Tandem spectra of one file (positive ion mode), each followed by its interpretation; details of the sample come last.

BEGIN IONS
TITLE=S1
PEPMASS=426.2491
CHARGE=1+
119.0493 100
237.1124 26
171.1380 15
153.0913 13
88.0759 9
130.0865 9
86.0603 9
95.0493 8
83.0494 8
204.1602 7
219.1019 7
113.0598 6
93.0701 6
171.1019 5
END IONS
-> Likely formula C22H32O7 ([M+NH4]+, ion C22H36NO7+). Eluted at 563 s.
Assigned peaks: 237.1124 C13H17O4+ (loss of C9H19NO3); 219.1019 C13H15O3+; 204.1602 C10H22NO3+; 171.1380 C10H19O2+; 171.1019 C9H15O3+; 153.0913 C9H13O2+; 119.0493 C8H7O+; 113.0598 C6H9O2+; 95.0493 C6H7O+; 93.0701 C7H9+; 83.0494 C5H7O+

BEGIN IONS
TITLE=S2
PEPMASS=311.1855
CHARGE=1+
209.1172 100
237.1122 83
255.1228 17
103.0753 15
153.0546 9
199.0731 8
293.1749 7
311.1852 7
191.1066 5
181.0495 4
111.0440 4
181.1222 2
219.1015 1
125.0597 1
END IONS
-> Tentative composition C17H27O5+. Eluted at 563 s.
Assigned peaks: 311.1852 precursor; 293.1749 C17H25O4+ (loss of H2O); 255.1228 C13H19O5+ (loss of C4H8); 237.1122 C13H17O4+ (loss of C4H10O); 209.1172 C12H17O3+ (loss of C5H10O2); 191.1066 C12H15O2+ (loss of C5H12O3); 181.0495 C9H9O4+ (loss of C8H18O); 153.0546 C8H9O3+ (loss of C9H18O2); 111.0440 C6H7O2+; 103.0753 C5H11O2+

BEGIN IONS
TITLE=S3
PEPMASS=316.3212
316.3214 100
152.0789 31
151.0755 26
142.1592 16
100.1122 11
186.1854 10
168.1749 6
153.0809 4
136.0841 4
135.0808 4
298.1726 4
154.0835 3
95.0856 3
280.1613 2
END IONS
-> Likely formula C19H41NO2 ([M+H]+, ion C19H42NO2+). Eluted at 563 s.

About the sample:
Source given for the study: environmental samples
Acquired on: Q Exactive
Study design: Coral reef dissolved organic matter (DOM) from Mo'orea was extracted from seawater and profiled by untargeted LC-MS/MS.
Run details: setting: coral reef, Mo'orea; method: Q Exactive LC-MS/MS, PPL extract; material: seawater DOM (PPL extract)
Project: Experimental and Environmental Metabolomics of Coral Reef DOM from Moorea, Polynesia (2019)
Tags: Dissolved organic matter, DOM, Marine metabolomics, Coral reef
